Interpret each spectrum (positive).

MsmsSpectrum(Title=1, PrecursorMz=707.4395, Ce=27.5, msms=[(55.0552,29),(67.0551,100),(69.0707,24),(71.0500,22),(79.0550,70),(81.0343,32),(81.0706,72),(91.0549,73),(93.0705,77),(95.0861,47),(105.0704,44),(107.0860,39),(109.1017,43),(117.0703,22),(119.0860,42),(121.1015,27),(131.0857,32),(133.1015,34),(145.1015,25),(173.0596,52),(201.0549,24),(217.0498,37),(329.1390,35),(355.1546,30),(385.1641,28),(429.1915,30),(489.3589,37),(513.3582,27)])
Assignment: Tentative composition C39H63O11+.
Peaks: 55.0552: C4H7+; 67.0551: C5H7+; 69.0707: C5H9+; 71.0500: C4H7O+; 79.0550: C6H7+; 81.0343: C5H5O+; 81.0706: C6H9+; 91.0549: C7H7+; 93.0705: C7H9+; 95.0861: C7H11+; 105.0704: C8H9+; 107.0860: C8H11+; 109.1017: C8H13+; 117.0703: C9H9+; 119.0860: C9H11+; 121.1015: C9H13+; 131.0857: C10H11+; 133.1015: C10H13+; 145.1015: C11H13+; 173.0596: C11H9O2+; 201.0549: C12H9O3+; 217.0498: C12H9O4+; 329.1390: C19H21O5+; 355.1546: C21H23O5+; 385.1641: C22H25O6+; 489.3589: C30H49O5+; 513.3582: C32H49O5+ loss of C7H14O6

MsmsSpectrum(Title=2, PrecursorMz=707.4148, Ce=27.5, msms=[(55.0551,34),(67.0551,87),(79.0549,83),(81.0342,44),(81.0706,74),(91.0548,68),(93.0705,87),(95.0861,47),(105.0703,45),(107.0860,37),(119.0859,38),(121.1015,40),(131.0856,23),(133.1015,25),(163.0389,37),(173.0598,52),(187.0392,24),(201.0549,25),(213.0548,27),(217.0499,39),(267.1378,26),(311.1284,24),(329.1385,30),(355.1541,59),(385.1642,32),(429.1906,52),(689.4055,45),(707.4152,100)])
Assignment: Losses from the precursor: H2O to 689.4055. Fragments with one fitting formula: 133.1015 C10H13+, 131.0856 C10H11+, 121.1015 C9H13+, 119.0859 C9H11+, 107.0860 C8H11+, 105.0703 C8H9+, 95.0861 C7H11+, 93.0705 C7H9+, 91.0548 C7H7+, 81.0706 C6H9+, 81.0342 C5H5O+, 79.0549 C6H7+. No formula scored well. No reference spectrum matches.

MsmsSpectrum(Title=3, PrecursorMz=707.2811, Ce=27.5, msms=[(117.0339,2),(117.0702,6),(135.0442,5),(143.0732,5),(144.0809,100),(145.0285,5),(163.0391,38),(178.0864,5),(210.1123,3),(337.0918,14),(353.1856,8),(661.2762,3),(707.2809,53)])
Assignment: Fragments with one fitting formula: 144.0809 C10H10N+, 117.0702 C9H9+. Candidate ion formulas, none certain: C37H43N2O12+ 0.45. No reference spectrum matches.

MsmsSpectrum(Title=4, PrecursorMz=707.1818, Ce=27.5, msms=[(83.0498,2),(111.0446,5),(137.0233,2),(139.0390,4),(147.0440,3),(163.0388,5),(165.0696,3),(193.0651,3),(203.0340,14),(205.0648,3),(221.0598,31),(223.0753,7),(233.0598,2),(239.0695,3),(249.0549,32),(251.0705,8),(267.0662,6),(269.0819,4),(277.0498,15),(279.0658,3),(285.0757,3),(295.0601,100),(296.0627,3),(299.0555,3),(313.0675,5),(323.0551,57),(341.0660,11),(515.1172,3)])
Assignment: Tentatively O=C(C=Cc1cc(O)c2c(c1)C(C(=O)OC1CC(O)(C(=O)O)CC(O)C1O)C(c1ccc(O)c(O)c1)O2)OC1CC(O)(C(=O)O)CC(O)C1O or a related isomer (C32H34O18, [M+H]+).
Peaks: 111.0446: C6H7O2+; 139.0390: C7H7O3+; 163.0388: C9H7O3+; 203.0340: C11H7O4+; 221.0598: C15H9O2+; 223.0753: C15H11O2+; 249.0549: C16H9O3+; 251.0705: C16H11O3+; 267.0662: C16H11O4+; 269.0819: C16H13O4+; 277.0498: C17H9O4+; 295.0601: C17H11O5+; 323.0551: C18H11O6+; 341.0660: C18H13O7+

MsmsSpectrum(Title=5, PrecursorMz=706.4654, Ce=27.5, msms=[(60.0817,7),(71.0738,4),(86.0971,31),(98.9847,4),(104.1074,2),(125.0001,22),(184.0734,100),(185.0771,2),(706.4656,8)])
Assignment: Ion formula C36H69NO10P+; adduct and structure open.
Peaks: 60.0817: C3H10N+; 86.0971: C5H12N+; 125.0001: C2H6O4P+; 184.0734: C5H15NO4P+; 706.4656: precursor

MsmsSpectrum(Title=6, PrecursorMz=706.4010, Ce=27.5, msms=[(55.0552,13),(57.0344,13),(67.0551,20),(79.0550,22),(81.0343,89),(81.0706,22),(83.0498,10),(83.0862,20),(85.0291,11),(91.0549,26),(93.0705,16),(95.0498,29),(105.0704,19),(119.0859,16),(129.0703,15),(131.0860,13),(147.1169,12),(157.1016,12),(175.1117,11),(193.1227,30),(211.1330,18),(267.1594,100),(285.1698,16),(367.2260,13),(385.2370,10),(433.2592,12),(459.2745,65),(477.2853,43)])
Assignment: Likely formula C34H56O14 ([M+NH4]+, ion C34H60NO14+).
Peaks: 55.0552: C4H7+; 57.0344: C3H5O+; 67.0551: C5H7+; 79.0550: C6H7+; 81.0343: C5H5O+; 81.0706: C6H9+; 83.0498: C5H7O+; 83.0862: C6H11+; 85.0291: C4H5O2+; 91.0549: C7H7+; 93.0705: C7H9+; 95.0498: C6H7O+; 105.0704: C8H9+; 119.0859: C9H11+; 129.0703: C10H9+; 131.0860: C10H11+; 147.1169: C11H15+; 157.1016: C12H13+; 175.1117: C12H15O+; 193.1227: C12H17O2+; 211.1330: C12H19O3+; 267.1594: C15H23O4+; 285.1698: C15H25O5+; 385.2370: C24H33O4+

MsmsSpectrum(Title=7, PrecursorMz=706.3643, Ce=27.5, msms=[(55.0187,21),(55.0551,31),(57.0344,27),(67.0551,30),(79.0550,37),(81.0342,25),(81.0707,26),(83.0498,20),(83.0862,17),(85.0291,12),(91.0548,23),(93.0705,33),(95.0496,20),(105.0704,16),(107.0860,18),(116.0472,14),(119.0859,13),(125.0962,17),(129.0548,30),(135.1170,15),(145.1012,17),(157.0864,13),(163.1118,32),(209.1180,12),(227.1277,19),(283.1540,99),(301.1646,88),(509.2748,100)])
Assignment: Tentatively the lipid MGDG 24:5;O5 (C33H52O15, [M+NH4]+).
Peaks: 55.0187: C3H3O+; 55.0551: C4H7+; 57.0344: C3H5O+; 67.0551: C5H7+; 79.0550: C6H7+; 81.0342: C5H5O+; 81.0707: C6H9+; 83.0498: C5H7O+; 83.0862: C6H11+; 85.0291: C4H5O2+; 91.0548: C7H7+; 93.0705: C7H9+; 95.0496: C6H7O+; 105.0704: C8H9+; 107.0860: C8H11+; 119.0859: C9H11+; 125.0962: C8H13O+; 129.0548: C6H9O3+; 135.1170: C10H15+; 145.1012: C11H13+; 157.0864: C8H13O3+; 163.1118: C11H15O+; 209.1180: C12H17O3+; 227.1277: C12H19O4+; 283.1540: C15H23O5+; 301.1646: C15H25O6+; 509.2748: C27H41O9+ loss of C6H15NO6

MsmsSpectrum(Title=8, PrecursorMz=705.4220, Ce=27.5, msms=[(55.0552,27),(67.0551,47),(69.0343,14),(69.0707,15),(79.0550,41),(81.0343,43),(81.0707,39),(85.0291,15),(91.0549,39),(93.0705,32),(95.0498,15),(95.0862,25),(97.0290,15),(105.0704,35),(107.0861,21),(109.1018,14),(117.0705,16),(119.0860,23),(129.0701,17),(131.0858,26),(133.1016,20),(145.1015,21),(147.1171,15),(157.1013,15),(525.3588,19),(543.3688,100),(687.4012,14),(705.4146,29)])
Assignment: Losses from the precursor: C6H10O5 to 543.3688, C6H12O6 to 525.3588. Fragments with one fitting formula: 157.1013 C12H13+, 147.1171 C11H15+, 145.1015 C11H13+, 133.1016 C10H13+, 131.0858 C10H11+, 129.0701 C10H9+, 119.0860 C9H11+, 117.0705 C9H9+, 109.1018 C8H13+, 107.0861 C8H11+, 105.0704 C8H9+, 97.0290 C5H5O2+, 95.0862 C7H11+, 95.0498 C6H7O+, 93.0705 C7H9+, 91.0549 C7H7+, 85.0291 C4H5O2+, 81.0343 C5H5O+. No formula scored well. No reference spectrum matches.

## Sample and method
Organism listed for the study: Nyssa sinensis
Instrument: Q Exactive
Dataset: Reference metabolome of Nyssa sinensis, several tissues, redundant spectra removed
